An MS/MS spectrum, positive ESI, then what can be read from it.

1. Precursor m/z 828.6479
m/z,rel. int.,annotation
95.0493,16,C6H7O+
113.0594,100,C6H9O2+
173.0809,54,C8H13O4+
184.0730,91,C5H15NO4P+
613.3818,13,
687.6302,36,
Interpretation: Ion formula probably C47H91NO8P+. The spectrum may be mixed. Observed at 18.5 min. CE 30.

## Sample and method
Instrument: Thermo Orbitrap ID-X Tribrid
Sample: method: positive mode lipidomics, C18; run type: pooled QC; chromatography: Reversed phase; Thermo Accucore Vanquish C18+ UHPLC (100 x 2.1mm, 1.5um); material: Worms
Study: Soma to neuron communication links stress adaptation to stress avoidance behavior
